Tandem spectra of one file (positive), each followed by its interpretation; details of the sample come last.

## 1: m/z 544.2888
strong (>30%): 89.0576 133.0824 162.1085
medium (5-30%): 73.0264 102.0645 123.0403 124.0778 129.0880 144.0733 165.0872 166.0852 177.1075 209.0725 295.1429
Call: By mass alone: 102.0645 C3H8N3O+. No confident formula. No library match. Eluted at 6.0 min.

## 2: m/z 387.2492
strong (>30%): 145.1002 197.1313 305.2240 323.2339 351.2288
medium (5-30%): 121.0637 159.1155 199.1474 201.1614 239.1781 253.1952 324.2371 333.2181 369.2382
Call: Ion formula probably C24H35O4+. A better scan would help confirm this. Confidence 0.78. Eluted at 6.0 min.
Peak assignments: 369.2382 = C24H33O3+ (H2O lost) | 351.2288 = C24H31O2+ (2 H2O lost) | 333.2181 = C24H29O+ (3 H2O lost) | 323.2339 = C23H31O+ (CH2O2 + H2O lost) | 305.2240 = C23H29+ (CH6O4 lost) | 253.1952 = C19H25+ (C5H10O4 lost) | 239.1781 = C18H23+ (C6H12O4 lost) | 201.1614 = C15H21+ (C9H14O4 lost) | 199.1474 = C15H19+ (C9H16O4 lost) | 197.1313 = C15H17+ (C9H18O4 lost) | 159.1155 = C12H15+ | 145.1002 = C11H13+ | 121.0637 = C8H9O+
Chance of each structure: 8% 3a-7,12-diketo-cholanic-acid, CC(CCC(=O)O)C1CCC2C3C(=O)CC4CC(O)CCC4(C)C3CC(=O)C12C as [M+H-H2O]+ | 7% 3,12-Dioxo-5beta-chol-7-en-24-oic Acid, CC(CCC(=O)O)C1CCC2C3=CCC4CC(=O)CCC4(C)C3CC(=O)C21C as [M+H]+ | 85% not listed

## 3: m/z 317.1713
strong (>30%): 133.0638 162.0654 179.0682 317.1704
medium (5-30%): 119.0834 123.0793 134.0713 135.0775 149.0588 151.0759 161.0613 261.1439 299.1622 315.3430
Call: Losses from the precursor: H2O to 299.1622. Formula candidates: C17H26NaO4+, score 0.20. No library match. Eluted at 6.0 min.

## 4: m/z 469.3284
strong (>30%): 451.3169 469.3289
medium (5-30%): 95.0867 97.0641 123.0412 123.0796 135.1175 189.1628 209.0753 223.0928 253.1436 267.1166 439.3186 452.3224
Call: [M+H]+ of C30H44O4; a weak lead is 3-oxoglycyrrhetinic acid, CC1(C(=O)O)CCC2(C)CCC3(C)C(=CC(=O)C4C5(C)CCC(=O)C(C)(C)C5CCC43C)C2C1 or something close to it. A better scan would help confirm this. Confidence 0.55. Eluted at 6.4 min.
Peak assignments: 469.3289 = C30H45O4+ precursor | 451.3169 = C30H43O3+ (H2O lost) | 439.3186 = C29H43O3+ (CH2O lost) | 253.1436 = C14H21O4+ | 189.1628 = C14H21+ | 135.1175 = C10H15+ | 123.0796 = C8H11O+ | 97.0641 = C6H9O+ | 95.0867 = C7H11+
Chance of each structure for C30H44O4 [M+H]+: 25% 3-oxoglycyrrhetinic acid, CC1(C(=O)O)CCC2(C)CCC3(C)C(=CC(=O)C4C5(C)CCC(=O)C(C)(C)C5CCC43C)C2C1 | 75% not listed

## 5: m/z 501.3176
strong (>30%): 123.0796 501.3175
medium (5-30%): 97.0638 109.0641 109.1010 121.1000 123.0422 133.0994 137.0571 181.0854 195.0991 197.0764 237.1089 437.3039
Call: Ion C30H45O6+, likely [M+H]+ of C30H44O6; structure open. Likely class: Prenol lipids. A better scan would help confirm this. Confidence 0.89. Eluted at 6.4 min.
Peak assignments: 501.3175 = C30H45O6+ precursor | 437.3039 = C29H41O3+ (CH2O2 + H2O lost) | 195.0991 = C11H15O3+ | 181.0854 = C10H13O3+ | 133.0994 = C10H13+ | 123.0796 = C8H11O+ | 123.0422 = C7H7O2+ | 121.1000 = C9H13+ | 109.1010 = C8H13+ | 109.0641 = C7H9O+ | 97.0638 = C6H9O+

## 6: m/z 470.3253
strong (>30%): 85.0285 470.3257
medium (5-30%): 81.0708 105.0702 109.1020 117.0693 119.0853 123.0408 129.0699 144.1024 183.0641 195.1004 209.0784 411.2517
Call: Tentatively the lipid CAR 22:7 (C29H43NO4, [M+H]+). A better scan would help confirm this. Confidence 0.69. Eluted at 7.2 min.
Peak assignments: 470.3257 = C29H44NO4+ precursor | 411.2517 = C26H35O4+ (C3H9N lost) | 209.0784 = C11H13O4+ | 195.1004 = C11H15O3+ | 183.0641 = C9H11O4+ | 144.1024 = C7H14NO2+ | 129.0699 = C10H9+ | 119.0853 = C9H11+ | 117.0693 = C9H9+ | 109.1020 = C8H13+ | 105.0702 = C8H9+ | 85.0285 = C4H5O2+ | 81.0708 = C6H9+

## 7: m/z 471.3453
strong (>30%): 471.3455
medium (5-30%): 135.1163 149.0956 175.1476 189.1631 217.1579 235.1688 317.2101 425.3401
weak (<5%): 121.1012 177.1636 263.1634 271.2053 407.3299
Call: [M+H]+ of C30H46O4, probably enoxolone, CC1(C(=O)O)CCC2(C)CCC3(C)C(=CC(=O)C4C5(C)CCC(O)C(C)(C)C5CCC43C)C2C1. Confidence 0.86. Eluted at 7.3 min.
Peak assignments: 471.3455 = C30H47O4+ precursor | 425.3401 = C29H45O2+ (CH2O2 lost) | 407.3299 = C29H43O+ (CH2O2 + H2O lost) | 317.2101 = C20H29O3+ (C10H18O lost) | 271.2053 = C19H27O+ | 263.1634 = C16H23O3+ | 235.1688 = C15H23O2+ | 217.1579 = C15H21O+ | 189.1631 = C14H21+ | 177.1636 = C13H21+ | 175.1476 = C13H19+ | 149.0956 = C10H13O+ | 135.1163 = C10H15+ | 121.1012 = C9H13+
Chance of each structure for C30H46O4 [M+H]+: 86% enoxolone, CC1(C(=O)O)CCC2(C)CCC3(C)C(=CC(=O)C4C5(C)CCC(O)C(C)(C)C5CCC43C)C2C1 | 14% not listed

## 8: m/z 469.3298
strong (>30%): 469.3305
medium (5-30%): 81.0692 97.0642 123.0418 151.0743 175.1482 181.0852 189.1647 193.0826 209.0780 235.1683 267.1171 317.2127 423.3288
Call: Ion formula probably C30H45O4+. Confidence 0.84. Eluted at 7.6 min.
Peak assignments: 469.3305 = C30H45O4+ precursor | 423.3288 = C29H43O2+ (CH2O2 lost) | 317.2127 = C20H29O3+ (C10H16O lost) | 235.1683 = C15H23O2+ | 189.1647 = C14H21+ | 181.0852 = C10H13O3+ | 175.1482 = C13H19+ | 151.0743 = C9H11O2+ | 97.0642 = C6H9O+ | 81.0692 = C6H9+

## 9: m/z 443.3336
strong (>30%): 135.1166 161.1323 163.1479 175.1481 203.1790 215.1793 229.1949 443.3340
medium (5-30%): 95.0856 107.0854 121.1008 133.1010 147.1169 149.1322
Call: Formula candidates: C25H47O6+, score 0.17; C32H43O+, score 0.12. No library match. Eluted at 7.7 min.

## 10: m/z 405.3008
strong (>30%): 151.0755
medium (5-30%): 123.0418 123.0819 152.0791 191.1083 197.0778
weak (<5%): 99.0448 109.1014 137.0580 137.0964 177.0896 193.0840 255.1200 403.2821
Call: Ion C25H41O4+, likely [M+H]+ of C25H40O4; structure open. Confidence 0.74. Eluted at 8.0 min.
Peak assignments: 191.1083 = C12H15O2+ | 177.0896 = C11H13O2+ | 151.0755 = C9H11O2+ | 123.0819 = C8H11O+
Chance of each structure for C25H40O4 [M+H]+: 62% 11'-Carboxy-gamma-chromanol, Cc1c(O)cc2c(c1C)OC(C)(CCCC(C)CCCC(C)CCC(=O)O)CC2 | 38% not listed

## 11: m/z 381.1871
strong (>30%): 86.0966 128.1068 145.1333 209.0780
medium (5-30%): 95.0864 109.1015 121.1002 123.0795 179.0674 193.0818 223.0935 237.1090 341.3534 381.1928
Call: By mass alone: 95.0864 C7H11+, 86.0966 C5H12N+. Commonly read as 86.0966 (leucine or isoleucine immonium), though other structures fit. Formula candidates: C15H29N2O9+, score 0.18. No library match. Eluted at 8.1 min.

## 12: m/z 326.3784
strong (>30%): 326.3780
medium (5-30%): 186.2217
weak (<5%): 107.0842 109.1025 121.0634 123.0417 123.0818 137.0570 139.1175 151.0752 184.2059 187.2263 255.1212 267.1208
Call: [M]+ of C22H48N; a weak lead is Didecyl-dimethylammonium, CCCCCCCCCC[N+](C)(C)CCCCCCCCCC or something close to it. Confidence 0.58. Eluted at 8.1 min.
Peak assignments: 326.3780 = C22H48N+ precursor | 186.2217 = C12H28N+ (C10H20 lost) | 184.2059 = C12H26N+ (C10H22 lost)
Chance of each structure for C22H48N [M]+: 58% Didecyl-dimethylammonium, CCCCCCCCCC[N+](C)(C)CCCCCCCCCC | 42% not listed

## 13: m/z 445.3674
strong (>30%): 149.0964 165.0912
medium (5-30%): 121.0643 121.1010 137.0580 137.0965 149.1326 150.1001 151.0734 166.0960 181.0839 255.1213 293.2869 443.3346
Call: Ion formula probably C29H49O3+. A better scan would help confirm this. Confidence 0.87. Eluted at 8.2 min.
Peak assignments: 293.2869 = C20H37O+ (C9H12O2 lost) | 181.0839 = C10H13O3+ | 165.0912 = C10H13O2+ | 151.0734 = C9H11O2+ | 149.1326 = C11H17+ | 149.0964 = C10H13O+ | 137.0965 = C9H13O+ | 137.0580 = C8H9O2+ | 121.1010 = C9H13+ | 121.0643 = C8H9O+

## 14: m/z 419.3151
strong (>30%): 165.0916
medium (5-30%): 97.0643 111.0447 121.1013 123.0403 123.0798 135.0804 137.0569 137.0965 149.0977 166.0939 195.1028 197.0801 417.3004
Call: Ion formula probably C26H43O4+. Confidence 0.52. Eluted at 8.3 min.
Peak assignments: 197.0801 = C10H13O4+ | 195.1028 = C11H15O3+ | 165.0916 = C10H13O2+ | 149.0977 = C10H13O+ | 137.0965 = C9H13O+ | 135.0804 = C9H11O+ | 123.0798 = C8H11O+ | 121.1013 = C9H13+ | 111.0447 = C6H7O2+ | 97.0643 = C6H9O+

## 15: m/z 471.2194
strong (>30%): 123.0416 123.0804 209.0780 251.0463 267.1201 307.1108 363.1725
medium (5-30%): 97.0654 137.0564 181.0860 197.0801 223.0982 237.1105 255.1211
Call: No confident formula. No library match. Eluted at 8.3 min.

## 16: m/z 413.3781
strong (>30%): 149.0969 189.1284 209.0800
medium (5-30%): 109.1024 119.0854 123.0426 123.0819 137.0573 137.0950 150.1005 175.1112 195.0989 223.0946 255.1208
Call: [M+H-H2O]+ of C29H50O2; a weak lead is alpha-Tocopherol, Cc1c(C)c2c(c(C)c1O)CCC(C)(CCCC(C)CCCC(C)CCCC(C)C)O2 or something close to it. Likely class: Prenol lipids. A better scan would help confirm this. Confidence 0.57. Eluted at 8.4 min.
Peak assignments: 189.1284 = C13H17O+ | 175.1112 = C12H15O+ | 149.0969 = C10H13O+ | 137.0950 = C9H13O+ | 123.0819 = C8H11O+ | 119.0854 = C9H11+ | 109.1024 = C8H13+
Chance of each structure: 57% alpha-Tocopherol, Cc1c(C)c2c(c(C)c1O)CCC(C)(CCCC(C)CCCC(C)CCCC(C)C)O2 as [M+H-H2O]+ | 4% 2,5,7,8-tetramethyl-2-(4,8,12-trimethyltridecyl)chromene, Cc1cc(C)c2c(c1C)OC(C)(CCCC(C)CCCC(C)CCCC(C)C)C=C2 as [M+H]+ (in silico) | 3% 2-hexadecyl-2,5,7,8-tetramethyl-3,4-dihydrochromen-6-ol, CCCCCCCCCCCCCCCCC1(C)CCc2c(C)c(O)c(C)c(C)c2O1 as [M+H-H2O]+ | 3% Cc1cc(C)c2c(c1C)OC(C)(CCCC(C)CCCC(C)CCCC(C)C)C(O)C2 as [M+H-H2O]+ | 3% Cc1c(C)c2c(c(C)c1O)CC(C)(CCCC(C)CCCC(C)CCCC(C)C)OC2 as [M+H-H2O]+ | 30% not listed

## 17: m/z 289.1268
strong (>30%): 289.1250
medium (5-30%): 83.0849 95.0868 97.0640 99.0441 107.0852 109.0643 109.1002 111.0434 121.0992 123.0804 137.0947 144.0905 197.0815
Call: Losses from the precursor: C6H12O6 to 109.0643. Formula candidates: C13H21O7+, score 0.63. Top candidate: [M+H]+ of C13H20O7. Under C13H21O7+: main product ions: 197.0815 C10H13O4+, 137.0947 C9H13O+, 123.0804 C8H11O+, 121.0992 C9H13+, 111.0434 C6H7O2+, 109.1002 C8H13+, 109.0643 C7H9O+, 107.0852 C8H11+, 99.0441 C5H7O2+, 97.0640 C6H9O+, 95.0868 C7H11+, 83.0849 C6H11+. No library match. Eluted at 8.5 min.

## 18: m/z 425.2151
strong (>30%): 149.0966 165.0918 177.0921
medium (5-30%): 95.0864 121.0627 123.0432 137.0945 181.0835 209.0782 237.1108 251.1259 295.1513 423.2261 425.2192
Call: Ion formula probably C20H34NaO8+. The call may need more than this one scan. Confidence 0.60. Eluted at 8.6 min.
Peak assignments: 177.0921 = C11H13O2+ | 165.0918 = C10H13O2+ | 149.0966 = C10H13O+ | 95.0864 = C7H11+

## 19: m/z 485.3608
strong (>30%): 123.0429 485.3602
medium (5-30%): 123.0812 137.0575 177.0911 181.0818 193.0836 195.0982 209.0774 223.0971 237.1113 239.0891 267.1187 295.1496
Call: Ion formula probably C31H49O4+. A better scan would help confirm this. Eluted at 8.7 min.

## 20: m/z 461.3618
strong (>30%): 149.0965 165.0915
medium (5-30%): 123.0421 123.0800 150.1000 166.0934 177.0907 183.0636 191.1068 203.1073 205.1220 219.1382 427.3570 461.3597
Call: Ion C29H49O4+, likely [M+H]+ of C29H48O4; structure open. Likely class: Prenol lipids. Confidence 0.78. Eluted at 8.7 min.
Peak assignments: 461.3597 = C29H49O4+ precursor | 219.1382 = C14H19O2+ | 205.1220 = C13H17O2+ | 203.1073 = C13H15O2+ | 191.1068 = C12H15O2+ | 183.0636 = C9H11O4+ | 177.0907 = C11H13O2+ | 165.0915 = C10H13O2+ | 149.0965 = C10H13O+ | 123.0800 = C8H11O+ | 123.0421 = C7H7O2+
Chance of each structure for C29H48O4 [M+H]+: 17% 13'-carboxy-alpha-tocopherol, Cc1c(C)c2c(c(C)c1O)CCC(C)(CCCC(C)CCCC(C)CCCC(C)C(=O)O)O2 | 8% Cc1c(C)c2c(c(C)c1O)CC1(OO1)C(C)(CCCC(C)CCCC(C)CCCC(C)C)O2 | 6% CCCC(Oc1c(C)c(C)c2c(c1C)CCC(C)(CCCC(C)CCCC(C)C)O2)C(=O)O | 69% not listed

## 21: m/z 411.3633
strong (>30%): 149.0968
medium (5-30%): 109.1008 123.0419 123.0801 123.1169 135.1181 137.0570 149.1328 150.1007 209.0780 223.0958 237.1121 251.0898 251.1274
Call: By mass alone: 149.1328 C11H17+, 135.1181 C10H15+. Formula candidates: C29H47O+, score 0.33. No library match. Eluted at 8.9 min.

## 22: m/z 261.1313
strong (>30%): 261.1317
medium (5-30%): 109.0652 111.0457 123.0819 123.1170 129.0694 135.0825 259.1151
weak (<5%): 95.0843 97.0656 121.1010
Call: By mass alone: 123.0819 C8H11O+, 111.0457 C6H7O2+. Formula candidates: C12H21O6+, score 0.45; C10H22NaO6+, score 0.09. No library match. Eluted at 9.0 min.

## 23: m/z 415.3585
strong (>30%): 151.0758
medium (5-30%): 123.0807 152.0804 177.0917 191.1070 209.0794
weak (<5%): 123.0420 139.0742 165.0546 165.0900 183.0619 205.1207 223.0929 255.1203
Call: Ion formula probably C28H47O2+. Likely class: Prenol lipids. Confidence 0.87. Eluted at 9.0 min.
Peak assignments: 191.1070 = C12H15O2+ | 177.0917 = C11H13O2+ | 151.0758 = C9H11O2+ | 123.0807 = C8H11O+
Chance of each structure for C28H46O2 [M+H]+: 19% CC(C)=CCCC(C)CCCC(C)CCCC1(C)CCc2cc(O)c(C)c(C)c2O1 | 13% CC(C)=CCCC(C)CCCC(C)CCCC1(C)CCc2c(C)c(O)cc(C)c2O1 | 68% not listed

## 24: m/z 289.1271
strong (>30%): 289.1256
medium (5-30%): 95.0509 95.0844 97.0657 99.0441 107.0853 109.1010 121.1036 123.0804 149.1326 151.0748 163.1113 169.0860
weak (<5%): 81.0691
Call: Formula candidates: C13H21O7+, score 0.74. Top candidate: [M+H]+ of C13H20O7. Under C13H21O7+: fragment formulas: 169.0860 C9H13O3+, 163.1113 C11H15O+, 151.0748 C9H11O2+, 149.1326 C11H17+, 123.0804 C8H11O+, 109.1010 C8H13+, 107.0853 C8H11+, 99.0441 C5H7O2+, 97.0657 C6H9O+, 95.0844 C7H11+, 95.0509 C6H7O+, 81.0691 C6H9+. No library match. Eluted at 9.1 min.

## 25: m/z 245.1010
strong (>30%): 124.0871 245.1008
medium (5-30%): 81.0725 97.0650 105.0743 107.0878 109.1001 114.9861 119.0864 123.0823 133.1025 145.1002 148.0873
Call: Formula candidates: C15H17OS+, score 0.16. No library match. Eluted at 9.4 min.

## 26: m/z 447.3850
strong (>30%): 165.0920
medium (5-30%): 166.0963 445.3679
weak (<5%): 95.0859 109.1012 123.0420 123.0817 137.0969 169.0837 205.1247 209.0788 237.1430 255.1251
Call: [M+H]+ of C29H50O3; a weak lead is Cc1c(C)c2c(c(C)c1O)CCC(C)(CCCC(C)CCCC(C)CCCC(C)(C)O)O2 or something close to it. Likely class: Prenol lipids. Confidence 0.50. Eluted at 9.4 min.
Peak assignments: 165.0920 = C10H13O2+ | 137.0969 = C9H13O+
Chance of each structure for C29H50O3 [M+H]+: 24% 13-hydroxy-alpha-tocopherol, Cc1c(C)c2c(c(C)c1O)CCC(C)(CCCC(C)CCCC(C)CCCC(C)CO)O2 | 5% Cc1c(C)c2c(c(C)c1O)CCC(C)(CCCC(C)CCCC(C)CCCC(C)(C)O)O2 | 4% Cc1c(C)c2c(c(C)c1O)CCC(C)(COCCC(C)CCCC(C)CCCC(C)C)O2 | 4% Tocopherylquinone, CC1=C(C)C(=O)C(CCC(C)(O)CCCC(C)CCCC(C)CCCC(C)C)=C(C)C1=O | 63% not listed

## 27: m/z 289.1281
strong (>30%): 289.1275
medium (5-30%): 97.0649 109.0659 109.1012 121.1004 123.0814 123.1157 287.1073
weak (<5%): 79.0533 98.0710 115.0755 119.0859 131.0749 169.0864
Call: Losses from the precursor: C6H12O6 to 109.0659. Formula candidates: C13H21O7+, score 0.77; C14H17N4O3+, score 0.18. Top candidate: [M+H]+ of C13H20O7. Under C13H21O7+: assigned ions: 169.0864 C9H13O3+, 123.1157 C9H15+, 123.0814 C8H11O+, 121.1004 C9H13+, 119.0859 C9H11+, 115.0755 C6H11O2+, 109.1012 C8H13+, 109.0659 C7H9O+, 97.0649 C6H9O+, 79.0533 C6H7+. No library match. Eluted at 9.6 min.

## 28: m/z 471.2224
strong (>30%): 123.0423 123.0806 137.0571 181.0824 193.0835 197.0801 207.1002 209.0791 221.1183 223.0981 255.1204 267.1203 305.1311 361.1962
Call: No confident formula. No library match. Eluted at 9.6 min.

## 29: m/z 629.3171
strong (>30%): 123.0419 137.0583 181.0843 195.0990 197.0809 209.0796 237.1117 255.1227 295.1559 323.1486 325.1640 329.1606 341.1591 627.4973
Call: Formula candidates: C31H49O13+, score 0.34. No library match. Eluted at 9.6 min.

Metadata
Organism or sample type: Homo sapiens
Instrument: maXis
Sample metadata: method: C18 RP-UHPLC, positive ESI, Bruker maXis Impact HD; material: feces (swab extract); extract: 90% ethanol, resuspended in 50% methanol
Project: feeding study
